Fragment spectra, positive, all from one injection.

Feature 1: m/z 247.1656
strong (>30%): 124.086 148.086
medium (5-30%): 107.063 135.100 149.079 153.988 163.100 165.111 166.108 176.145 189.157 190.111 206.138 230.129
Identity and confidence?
Ion formula probably C11H23N2O4+. A better scan would help confirm this. Much of the strong signal is not assigned to this ion. RT = 731 s

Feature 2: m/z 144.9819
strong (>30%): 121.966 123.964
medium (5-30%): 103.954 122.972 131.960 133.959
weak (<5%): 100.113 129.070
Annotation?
Reads as inorganic or metal-containing ion. Estimated probability 0.80. RT = 731 s

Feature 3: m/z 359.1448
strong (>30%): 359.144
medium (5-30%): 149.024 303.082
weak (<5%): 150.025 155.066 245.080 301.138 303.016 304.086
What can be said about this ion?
Mass differences fit C4H8 to 303.082. Candidate ion formulas, none certain: C15H23N2O8+ (score 0.20, explains 45%). RT = 383 s

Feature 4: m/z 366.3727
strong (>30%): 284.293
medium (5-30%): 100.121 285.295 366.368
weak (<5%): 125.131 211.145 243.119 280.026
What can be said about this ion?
Ion formula C24H48NO+; adduct and structure open. A better scan would help confirm this. RT = 527 s

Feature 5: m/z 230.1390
strong (>30%): 230.139 [C12H16N5+ precursor]
medium (5-30%): 107.061 [C6H7N2+] 124.087 [C6H10N3+] 125.091 148.087 [C8H10N3+] 149.080 189.113 [C10H13N4+]
weak (<5%): 95.086 [C7H11+] 119.975 122.073 141.983 150.955 172.086 [C10H10N3+] 187.958
Which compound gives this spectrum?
Ion formula C12H16N5+; adduct and structure open. Class: Diazines. A better scan would help confirm this. Estimated probability 0.95. RT = 739 s

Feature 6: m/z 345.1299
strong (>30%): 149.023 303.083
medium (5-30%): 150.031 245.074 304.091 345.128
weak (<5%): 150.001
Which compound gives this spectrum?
Mass differences fit C3H6 to 303.083. Candidate ion formulas, none certain: C15H25N2O3S2+ (score 0.29, explains 68%). RT = 362 s

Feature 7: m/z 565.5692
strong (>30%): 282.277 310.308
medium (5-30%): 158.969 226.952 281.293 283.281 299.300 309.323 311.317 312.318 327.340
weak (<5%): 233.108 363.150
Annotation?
Ion formula C36H73N2O2+; adduct and structure open. A better scan would help confirm this. RT = 690 s

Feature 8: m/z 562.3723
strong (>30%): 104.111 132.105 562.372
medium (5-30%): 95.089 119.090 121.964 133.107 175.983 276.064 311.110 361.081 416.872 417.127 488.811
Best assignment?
Ion formula probably C32H52NO7+. A better scan would help confirm this. Much of the strong signal is not assigned to this ion. RT = 361 s

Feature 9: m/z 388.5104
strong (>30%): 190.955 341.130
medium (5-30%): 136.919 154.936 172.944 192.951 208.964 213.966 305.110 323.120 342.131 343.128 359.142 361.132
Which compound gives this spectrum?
Reads as inorganic or metal-containing ion. Estimated probability 0.80. RT = 320 s

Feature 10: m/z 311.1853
strong (>30%): 209.117 [C12H17O3+]
medium (5-30%): 111.049 153.056 181.121 [C11H17O2+] 191.110 210.120 219.104 237.110
What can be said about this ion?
Ion formula probably C17H27O5+. The call may need more than this one scan. Estimated probability 0.57. RT = 303 s

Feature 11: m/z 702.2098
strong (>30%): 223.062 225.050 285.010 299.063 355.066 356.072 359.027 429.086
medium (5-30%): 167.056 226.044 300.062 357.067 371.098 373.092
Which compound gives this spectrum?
Reads as siloxane background ion. Estimated probability 0.95. RT = 519 s

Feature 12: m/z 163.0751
strong (>30%): 105.034 [C7H5O+]
medium (5-30%): 106.036 107.063 121.067 128.062 131.050 133.102 145.068 146.069 155.043 161.097
weak (<5%): 143.083 145.053 160.089
What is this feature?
Ion formula C10H11O2+; adduct and structure open. A better scan would help confirm this. Estimated probability 0.98. RT = 374 s.
Chance of each structure: 0.34 Allyl benzoate, C=CCOC(=O)c1ccccc1 as [M+H]+; 0.10 Benzoylacetone, CC(=O)CC(=O)c1ccccc1 as [M+H]+; 0.05 3-hydroxypropyl benzoate, O=C(OCCCO)c1ccccc1 as [M+H-H2O]+; 0.51 not listed

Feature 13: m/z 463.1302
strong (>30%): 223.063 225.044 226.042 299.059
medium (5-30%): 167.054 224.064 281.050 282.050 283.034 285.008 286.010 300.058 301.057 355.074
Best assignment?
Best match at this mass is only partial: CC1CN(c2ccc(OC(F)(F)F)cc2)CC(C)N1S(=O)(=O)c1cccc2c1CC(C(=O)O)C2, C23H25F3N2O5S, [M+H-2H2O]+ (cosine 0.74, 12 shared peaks). RT = 427 s

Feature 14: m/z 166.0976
strong (>30%): 124.087 [C6H10N3+]
medium (5-30%): 103.053 107.060 [C6H7N2+] 107.086 108.058 110.085 122.083 123.048 123.078 123.091 125.086 148.050 148.086 [C8H10N3+] 149.081
Identity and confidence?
C8H12N3O+; most likely C8H11N3O as [M+H]+. No structure assigned. Estimated probability 0.81. RT = 733 s.
Chance of each structure for C8H11N3O [M+H]+: 0.08 CC(=O)Nc1nc(N)ccc1C (in silico); 0.05 CC(=O)Nc1cc(C)cc(N)n1 (in silico); 0.05 CC(=O)Nc1ccc(C)c(N)n1 (in silico); 0.82 not listed

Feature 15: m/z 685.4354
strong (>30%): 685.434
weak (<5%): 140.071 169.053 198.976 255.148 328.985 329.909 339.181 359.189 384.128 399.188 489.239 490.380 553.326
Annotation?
Ion formula C42H63NaO4P+; adduct and structure open. Another ion of the same compound would help confirm this. RT = 614 s

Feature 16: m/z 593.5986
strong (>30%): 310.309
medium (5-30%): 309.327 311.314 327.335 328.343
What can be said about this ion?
Ion formula probably C38H77N2O2+. A better scan would help confirm this. RT = 575 s

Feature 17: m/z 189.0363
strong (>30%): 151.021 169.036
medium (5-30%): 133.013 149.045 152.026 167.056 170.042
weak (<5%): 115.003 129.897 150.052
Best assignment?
Ion formula probably C5H10NaO6+. Another ion of the same compound would help confirm this. Much of the strong signal is not assigned to this ion. RT = 186 s

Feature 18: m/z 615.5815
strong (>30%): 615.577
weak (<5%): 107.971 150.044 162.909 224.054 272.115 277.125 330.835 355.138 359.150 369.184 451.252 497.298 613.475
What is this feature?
Ion formula C38H76N2NaO2+; adduct and structure open. Another ion of the same compound would help confirm this. RT = 576 s

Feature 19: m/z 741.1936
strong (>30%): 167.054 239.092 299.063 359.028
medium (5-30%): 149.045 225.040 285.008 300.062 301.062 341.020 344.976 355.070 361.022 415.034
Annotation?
Reads as siloxane background ion. Estimated probability 0.95. RT = 542 s

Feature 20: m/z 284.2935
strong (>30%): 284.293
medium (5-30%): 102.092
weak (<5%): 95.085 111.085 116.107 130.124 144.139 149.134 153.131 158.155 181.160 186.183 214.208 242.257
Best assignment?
Fragments with one fitting formula: 116.107 C6H14NO+, 102.092 C5H12NO+. RT = 468 s

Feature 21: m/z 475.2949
strong (>30%): 251.046 [C12H12O4P+] 307.108 363.172 [C20H28O4P+]
medium (5-30%): 252.049 308.110 364.179
Identity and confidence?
C28H44O4P+; most likely C28H43O4P as [M+H]+. No structure assigned. Class: Organic phosphoric acids and derivatives. Estimated probability 0.89. RT = 428 s.
Chance of each structure for C28H43O4P [M+H]+: 0.30 bis(2,4-ditert-butylphenyl) hydrogen phosphate, CC(C)(C)c1ccc(OP(=O)(O)Oc2ccc(C(C)(C)C)cc2C(C)(C)C)c(C(C)(C)C)c1; 0.07 bis(2,6-ditert-butylphenyl) hydrogen phosphate, CC(C)(C)c1cccc(C(C)(C)C)c1OP(=O)(O)Oc1c(C(C)(C)C)cccc1C(C)(C)C; 0.04 CC(C)(C)CC(C)(C)c1ccc(OP(=O)(O)Oc2ccc(C(C)(C)CC(C)(C)C)cc2)cc1; 0.03 bis(3,5-ditert-butylphenyl) hydrogen phosphate, CC(C)(C)c1cc(OP(=O)(O)Oc2cc(C(C)(C)C)cc(C(C)(C)C)c2)cc(C(C)(C)C)c1; 0.56 not listed

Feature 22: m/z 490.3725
strong (>30%): 104.107 [C5H14NO+] 132.102 [C6H14NO2+] 490.375 [C26H52NO7+ precursor]
medium (5-30%): 105.110 365.134
weak (<5%): 163.070
Annotation?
Tentatively LDGCC 16:0, CCCCCCCCCCCCCCCC(=O)OCC(O)COC(OCC[N+](C)(C)C)C(=O)[O-] or a related isomer (C26H51NO7, [M+H]+). A better scan would help confirm this. Estimated probability 0.67. RT = 374 s.
Chance of each structure for C26H51NO7 [M+H]+: 0.67 LDGCC 16:0, CCCCCCCCCCCCCCCC(=O)OCC(O)COC(OCC[N+](C)(C)C)C(=O)[O-]; 0.33 not listed

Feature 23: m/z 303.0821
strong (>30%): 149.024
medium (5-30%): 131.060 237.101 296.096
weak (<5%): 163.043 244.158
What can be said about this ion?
Candidate ion formulas, none certain: C11H15N2O8+ (score 0.12, explains 31%). RT = 283 s

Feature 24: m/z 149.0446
strong (>30%): 133.014 [C4H5O5+]
medium (5-30%): 123.085 135.007 149.043
Identity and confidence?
Ion formula probably C5H9O5+. Estimated probability 0.52. RT = 187 s.
Chance of each structure for C5H8O5 [M+H]+: 0.27 Ribono-1,4-lactone, O=C1OC(CO)C(O)C1O; 0.73 not listed

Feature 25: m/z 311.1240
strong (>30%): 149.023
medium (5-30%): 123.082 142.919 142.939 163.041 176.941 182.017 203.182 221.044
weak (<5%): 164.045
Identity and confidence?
Candidate ion formulas, none certain: C14H19N2O6+ (score 0.13, explains 36%). RT = 324 s

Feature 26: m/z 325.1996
strong (>30%): 209.117 [C12H17O3+]
medium (5-30%): 111.043 [C6H7O2+] 149.095 153.054 [C8H9O3+] 181.055 191.059 191.104 199.044 205.102 210.124 219.109 226.048 237.112 [C13H17O4+] 238.114
Identity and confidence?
Ion formula probably C18H29O5+. A better scan would help confirm this. Estimated probability 0.71. RT = 347 s

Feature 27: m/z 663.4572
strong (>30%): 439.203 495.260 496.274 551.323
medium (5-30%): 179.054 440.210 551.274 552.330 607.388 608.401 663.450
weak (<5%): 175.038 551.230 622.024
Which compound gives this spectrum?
Ion formula probably C42H64O4P+. A better scan would help confirm this. RT = 615 s

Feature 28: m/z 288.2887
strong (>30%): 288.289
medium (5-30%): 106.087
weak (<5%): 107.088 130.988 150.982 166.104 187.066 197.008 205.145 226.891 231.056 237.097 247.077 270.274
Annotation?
Ion formula probably C17H38NO2+. A better scan would help confirm this. RT = 305 s

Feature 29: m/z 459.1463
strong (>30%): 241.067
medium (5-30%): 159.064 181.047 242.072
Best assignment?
Ion formula C18H28NaO12+; adduct and structure open. RT = 189 s

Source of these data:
Organism listed for the study: Coral
MS platform: Q Exactive
Study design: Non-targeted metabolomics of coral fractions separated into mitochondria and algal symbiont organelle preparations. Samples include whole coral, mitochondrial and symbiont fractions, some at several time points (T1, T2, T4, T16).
Project: Coral Organelles
